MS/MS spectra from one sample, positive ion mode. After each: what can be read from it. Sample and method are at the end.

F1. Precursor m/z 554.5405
strong (>30%): 81.0705 [C6H9+] 276.2685 [C19H34N+] 279.2793 [C18H35N2+] 554.5408 [precursor]
medium (5-30%): 75.0923 [C3H11N2+] 79.0548 [C6H7+] 84.0813 [C5H10N+] 95.0860 [C7H11+] 98.0969 [C6H12N+] 112.1124 [C7H14N+] 121.1013 [C9H13+] 126.1279 [C8H16N+] 129.1387 [C7H17N2+] 137.1325 [C10H17+] 143.1543 [C8H19N2+] 197.2012 [C12H25N2+] 333.3262 [C22H41N2+]
weak (<5%): 93.0704 [C7H9+] 107.0858 [C8H11+] 109.1015 [C8H13+]
Call: Tentative composition C37H68N3+. RT = 514 s

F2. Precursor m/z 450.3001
strong (>30%): 450.3007 [precursor]
medium (5-30%): 81.0704 [C6H9+] 133.0889 146.0964 [C10H12N+] 401.1578 433.1782
weak (<5%): 93.0703 [C7H9+] 95.0860 [C7H11+] 105.0703 [C8H9+] 107.0859 [C8H11+] 119.0856 [C9H11+] 131.0858 [C10H11+] 133.1013 [C10H13+] 143.0856 [C11H11+] 145.1015 [C11H13+] 147.1045 [C10H13N+•] 171.1172 [C13H15+] 295.1340 [C19H19O3+] 313.1439 327.1595 341.1381 355.1545 355.1867 373.1642 373.2041 383.1455 415.1639 415.2195
Call: Tentative composition C29H40NO3+. This scan alone may not settle the call. RT = 516 s

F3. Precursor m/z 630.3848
strong (>30%): 84.0814 [C5H10N+] 276.2685 [C19H34N+] 486.4785 522.4549
medium (5-30%): 81.0705 [C6H9+] 93.0703 [C7H9+] 95.0860 [C7H11+] 107.0858 [C8H11+] 109.1016 [C8H13+] 121.1014 [C9H13+] 123.1170 [C9H15+] 127.1230 129.1386 135.1168 [C10H15+] 149.1325 [C11H17+] 211.2169 225.2325 265.2635 274.2528 [C19H32N+] 294.2904 312.2456 330.2671 362.3528 398.3289 558.4316 594.4109
weak (<5%): 141.1387 205.1954 [C15H25+]
Call: Tentative composition C32H56NO11+. Another ion of the same compound would help confirm this. RT = 517 s

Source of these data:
Source given for the study: environmental samples
MS platform: Q Exactive
Preparation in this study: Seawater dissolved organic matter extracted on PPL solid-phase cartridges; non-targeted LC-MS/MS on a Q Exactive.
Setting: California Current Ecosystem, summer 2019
Extract: PPL solid-phase extraction
Material: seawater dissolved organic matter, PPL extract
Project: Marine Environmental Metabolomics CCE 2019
